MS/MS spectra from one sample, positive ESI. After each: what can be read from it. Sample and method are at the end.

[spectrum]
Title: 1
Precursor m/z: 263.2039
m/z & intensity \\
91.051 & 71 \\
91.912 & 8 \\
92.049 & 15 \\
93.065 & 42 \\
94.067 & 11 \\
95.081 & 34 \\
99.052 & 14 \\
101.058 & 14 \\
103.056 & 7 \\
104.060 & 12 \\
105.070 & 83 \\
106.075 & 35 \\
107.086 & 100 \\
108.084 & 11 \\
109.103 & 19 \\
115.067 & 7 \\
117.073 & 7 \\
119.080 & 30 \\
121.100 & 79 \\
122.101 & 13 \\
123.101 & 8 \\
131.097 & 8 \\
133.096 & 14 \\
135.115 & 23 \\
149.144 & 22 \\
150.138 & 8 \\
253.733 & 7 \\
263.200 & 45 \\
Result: Best ion formula, uncertain: C17H27O2+. Some main peaks are unassigned, so the spectrum may be mixed. Retention time: 1131 s.

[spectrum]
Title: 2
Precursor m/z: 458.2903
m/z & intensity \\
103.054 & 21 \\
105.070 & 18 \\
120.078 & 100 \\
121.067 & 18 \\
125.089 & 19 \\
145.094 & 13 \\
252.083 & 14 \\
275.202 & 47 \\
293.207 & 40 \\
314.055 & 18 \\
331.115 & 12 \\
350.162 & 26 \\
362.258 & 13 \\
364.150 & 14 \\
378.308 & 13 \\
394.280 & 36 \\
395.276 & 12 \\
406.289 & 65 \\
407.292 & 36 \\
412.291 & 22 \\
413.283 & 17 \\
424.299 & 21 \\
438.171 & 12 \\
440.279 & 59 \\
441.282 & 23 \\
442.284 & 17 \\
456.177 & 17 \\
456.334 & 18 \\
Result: Neutral losses: H2S to 424.299. Fragments with one fitting formula: 105.070 C8H9+, 103.054 C8H7+. Retention time: 1147 s.

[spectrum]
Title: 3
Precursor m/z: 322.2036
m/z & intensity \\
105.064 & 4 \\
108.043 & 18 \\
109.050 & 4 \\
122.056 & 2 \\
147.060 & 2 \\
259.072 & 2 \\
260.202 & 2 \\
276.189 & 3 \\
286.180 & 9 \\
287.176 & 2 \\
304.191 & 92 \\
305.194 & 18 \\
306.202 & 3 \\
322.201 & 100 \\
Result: Neutral losses: H2O to 304.191. Candidate ion formulas, none certain: C18H28NO4+ (41% of fragment height). If right, neutral C18H27NO4, [M+H]+. If C18H28NO4+: peaks explained: 304.191 C18H26NO3+, 286.180 C18H24NO2+, 108.043 C6H6NO+. Retention time: 1110 s.

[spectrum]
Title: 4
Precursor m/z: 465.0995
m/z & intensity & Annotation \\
105.034 & 13 & C7H5O+ \\
258.071 & 6 &  \\
263.071 & 13 &  \\
287.089 & 7 &  \\
312.070 & 9 &  \\
333.090 & 10 & C24H13O2+ \\
345.091 & 20 & C25H13O2+ \\
347.108 & 15 &  \\
349.099 & 11 &  \\
351.215 & 9 &  \\
353.246 & 10 &  \\
373.084 & 32 &  \\
374.091 & 10 & C26H14O3+• \\
375.101 & 7 & C26H15O3+ \\
391.084 & 7 &  \\
401.082 & 30 &  \\
402.085 & 16 & C27H14O4+• \\
403.094 & 15 & C27H15O4+ \\
419.093 & 85 &  \\
420.093 & 33 &  \\
421.097 & 23 &  \\
429.075 & 59 &  \\
430.076 & 13 &  \\
445.081 & 7 &  \\
447.084 & 100 & C28H15O6+ \\
448.094 & 33 & C28H16O6+• \\
449.095 & 8 &  \\
463.278 & 6 &  \\
Result: Best ion formula, uncertain: C28H17O7+. Estimated probability 0.61. Retention time: 1140 s.

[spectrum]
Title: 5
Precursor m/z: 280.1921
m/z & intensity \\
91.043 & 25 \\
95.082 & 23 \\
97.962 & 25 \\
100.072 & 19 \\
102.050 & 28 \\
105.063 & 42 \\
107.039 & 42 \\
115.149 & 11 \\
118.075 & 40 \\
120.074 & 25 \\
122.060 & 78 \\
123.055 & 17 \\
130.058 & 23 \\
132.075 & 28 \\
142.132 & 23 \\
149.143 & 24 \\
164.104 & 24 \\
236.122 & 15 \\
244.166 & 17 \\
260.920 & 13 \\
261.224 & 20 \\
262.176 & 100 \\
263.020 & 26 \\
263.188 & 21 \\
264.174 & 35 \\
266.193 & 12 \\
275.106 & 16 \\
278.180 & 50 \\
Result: Best ion formula, uncertain: C16H26NO3+. Some main peaks are unassigned, so the spectrum may be mixed. Retention time: 1156 s.

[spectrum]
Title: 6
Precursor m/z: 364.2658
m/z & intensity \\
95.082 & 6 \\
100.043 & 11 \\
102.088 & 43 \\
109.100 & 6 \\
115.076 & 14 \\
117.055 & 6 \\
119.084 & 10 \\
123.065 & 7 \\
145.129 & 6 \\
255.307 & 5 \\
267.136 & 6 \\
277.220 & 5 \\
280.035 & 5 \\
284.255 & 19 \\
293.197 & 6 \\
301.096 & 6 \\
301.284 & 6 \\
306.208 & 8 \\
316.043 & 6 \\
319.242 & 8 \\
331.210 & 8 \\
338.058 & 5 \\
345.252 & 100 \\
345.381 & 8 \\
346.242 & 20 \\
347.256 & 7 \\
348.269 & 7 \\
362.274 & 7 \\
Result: Fragments with one fitting formula: 117.055 C5H9O3+, 115.076 C6H11O2+. Retention time: 1105 s.

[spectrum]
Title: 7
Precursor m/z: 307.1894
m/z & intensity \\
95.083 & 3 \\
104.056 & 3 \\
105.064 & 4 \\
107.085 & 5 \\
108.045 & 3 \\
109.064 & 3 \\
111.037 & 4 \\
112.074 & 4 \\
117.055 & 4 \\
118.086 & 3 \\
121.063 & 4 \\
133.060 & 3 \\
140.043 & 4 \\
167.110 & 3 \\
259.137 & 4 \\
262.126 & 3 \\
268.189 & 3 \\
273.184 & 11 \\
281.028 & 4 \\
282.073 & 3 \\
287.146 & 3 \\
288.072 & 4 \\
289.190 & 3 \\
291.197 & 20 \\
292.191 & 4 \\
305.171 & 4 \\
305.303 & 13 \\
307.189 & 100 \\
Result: Fragments with one fitting formula: 118.086 C5H12NO2+, 117.055 C5H9O3+, 107.085 C8H11+. Retention time: 1129 s.

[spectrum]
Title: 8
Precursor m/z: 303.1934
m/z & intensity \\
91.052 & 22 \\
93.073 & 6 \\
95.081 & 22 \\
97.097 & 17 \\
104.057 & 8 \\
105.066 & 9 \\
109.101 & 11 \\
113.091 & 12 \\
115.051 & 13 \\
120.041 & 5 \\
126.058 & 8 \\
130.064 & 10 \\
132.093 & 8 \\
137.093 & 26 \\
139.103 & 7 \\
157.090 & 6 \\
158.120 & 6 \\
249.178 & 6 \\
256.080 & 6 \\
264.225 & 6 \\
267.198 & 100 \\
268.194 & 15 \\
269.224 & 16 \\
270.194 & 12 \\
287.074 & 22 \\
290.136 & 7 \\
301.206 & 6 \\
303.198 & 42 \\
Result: Fragments with one fitting formula: 109.101 C8H13+. Retention time: 1134 s.

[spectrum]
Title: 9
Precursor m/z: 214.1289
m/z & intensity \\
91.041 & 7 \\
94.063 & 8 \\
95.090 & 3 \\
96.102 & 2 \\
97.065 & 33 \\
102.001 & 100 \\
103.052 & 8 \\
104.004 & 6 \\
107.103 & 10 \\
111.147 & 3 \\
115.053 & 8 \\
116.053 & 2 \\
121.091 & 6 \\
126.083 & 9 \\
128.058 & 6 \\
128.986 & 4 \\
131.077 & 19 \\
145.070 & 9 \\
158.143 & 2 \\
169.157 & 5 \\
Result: No annotation. Retention time: 1123 s.

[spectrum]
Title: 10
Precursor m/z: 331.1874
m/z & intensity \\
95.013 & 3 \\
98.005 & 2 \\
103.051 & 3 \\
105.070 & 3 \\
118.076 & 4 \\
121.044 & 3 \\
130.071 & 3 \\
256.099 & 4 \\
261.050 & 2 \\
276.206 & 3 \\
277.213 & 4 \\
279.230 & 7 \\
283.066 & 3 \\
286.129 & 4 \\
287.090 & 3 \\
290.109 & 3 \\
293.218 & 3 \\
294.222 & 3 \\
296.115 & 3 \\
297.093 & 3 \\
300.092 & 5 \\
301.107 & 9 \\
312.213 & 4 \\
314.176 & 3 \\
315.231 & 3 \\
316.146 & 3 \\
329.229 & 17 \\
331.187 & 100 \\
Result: Fragments with one fitting formula: 105.070 C8H9+. Retention time: 1146 s.

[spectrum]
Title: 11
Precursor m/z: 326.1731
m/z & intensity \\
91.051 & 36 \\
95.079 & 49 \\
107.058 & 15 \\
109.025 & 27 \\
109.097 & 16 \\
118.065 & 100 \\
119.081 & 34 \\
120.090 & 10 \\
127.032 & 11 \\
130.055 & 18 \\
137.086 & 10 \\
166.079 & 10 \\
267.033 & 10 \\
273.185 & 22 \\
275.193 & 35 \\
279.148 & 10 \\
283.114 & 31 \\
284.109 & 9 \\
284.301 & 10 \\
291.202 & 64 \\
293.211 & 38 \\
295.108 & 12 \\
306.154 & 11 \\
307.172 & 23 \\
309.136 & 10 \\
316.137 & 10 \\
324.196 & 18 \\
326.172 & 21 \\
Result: Fragments with one fitting formula: 118.065 C8H8N+. Retention time: 1152 s.

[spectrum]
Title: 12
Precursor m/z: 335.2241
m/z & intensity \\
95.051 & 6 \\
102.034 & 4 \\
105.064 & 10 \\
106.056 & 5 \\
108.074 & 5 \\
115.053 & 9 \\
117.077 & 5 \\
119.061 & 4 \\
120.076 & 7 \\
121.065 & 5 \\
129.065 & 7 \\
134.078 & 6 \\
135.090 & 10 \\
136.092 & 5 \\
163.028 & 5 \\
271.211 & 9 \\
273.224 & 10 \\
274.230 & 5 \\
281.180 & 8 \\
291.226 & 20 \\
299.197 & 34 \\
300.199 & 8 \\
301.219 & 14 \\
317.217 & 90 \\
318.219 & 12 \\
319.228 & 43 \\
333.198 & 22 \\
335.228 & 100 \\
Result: Fragments with one fitting formula: 129.065 C5H9N2O2+, 121.065 C8H9O+, 115.053 C9H7+. Retention time: 1115 s.

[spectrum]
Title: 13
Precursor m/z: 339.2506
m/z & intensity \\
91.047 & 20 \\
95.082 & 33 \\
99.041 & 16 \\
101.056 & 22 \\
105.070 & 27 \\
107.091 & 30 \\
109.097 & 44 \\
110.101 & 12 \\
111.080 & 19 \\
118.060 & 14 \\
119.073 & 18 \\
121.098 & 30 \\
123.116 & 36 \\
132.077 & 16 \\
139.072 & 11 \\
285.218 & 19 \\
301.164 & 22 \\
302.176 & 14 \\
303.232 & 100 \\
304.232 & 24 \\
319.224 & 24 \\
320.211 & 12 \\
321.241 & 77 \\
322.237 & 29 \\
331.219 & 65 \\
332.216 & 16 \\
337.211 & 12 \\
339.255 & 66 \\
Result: Fragments with one fitting formula: 123.116 C9H15+, 105.070 C8H9+. Retention time: 1113 s.

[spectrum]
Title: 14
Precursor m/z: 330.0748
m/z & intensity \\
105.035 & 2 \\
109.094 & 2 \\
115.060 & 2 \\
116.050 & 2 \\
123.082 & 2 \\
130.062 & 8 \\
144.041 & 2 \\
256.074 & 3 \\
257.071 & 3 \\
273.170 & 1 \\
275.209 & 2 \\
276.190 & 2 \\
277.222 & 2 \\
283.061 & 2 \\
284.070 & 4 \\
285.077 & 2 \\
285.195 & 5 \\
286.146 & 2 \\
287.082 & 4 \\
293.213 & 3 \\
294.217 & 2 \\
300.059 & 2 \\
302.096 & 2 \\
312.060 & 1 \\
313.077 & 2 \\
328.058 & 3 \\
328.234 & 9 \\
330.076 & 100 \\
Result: Fragments with one fitting formula: 116.050 C8H6N+. Retention time: 1140 s.

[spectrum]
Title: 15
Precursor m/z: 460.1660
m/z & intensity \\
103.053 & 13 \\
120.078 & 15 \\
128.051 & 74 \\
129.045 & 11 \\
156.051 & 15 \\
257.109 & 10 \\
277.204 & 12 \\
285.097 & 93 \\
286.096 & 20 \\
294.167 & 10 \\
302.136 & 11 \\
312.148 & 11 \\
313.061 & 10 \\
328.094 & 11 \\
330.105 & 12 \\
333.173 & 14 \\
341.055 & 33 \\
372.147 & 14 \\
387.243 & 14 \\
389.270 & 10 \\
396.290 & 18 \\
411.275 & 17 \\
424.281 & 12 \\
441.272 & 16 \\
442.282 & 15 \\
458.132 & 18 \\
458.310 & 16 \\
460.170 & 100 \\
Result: Fragments with one fitting formula: 103.053 C8H7+. Retention time: 1126 s.

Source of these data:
Sample origin: Bacteria (unidentified marine isolate)
Mass spectrometer: micrOTOF-Q II
Preparation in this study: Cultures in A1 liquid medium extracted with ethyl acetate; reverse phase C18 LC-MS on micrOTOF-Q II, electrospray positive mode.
Medium: A1 liquid medium
Method: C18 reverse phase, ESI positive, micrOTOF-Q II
Material: bacterial culture extract
Extract: ethyl acetate
Setting: cnidarian-associated
Insecticidal activity class: C
Title: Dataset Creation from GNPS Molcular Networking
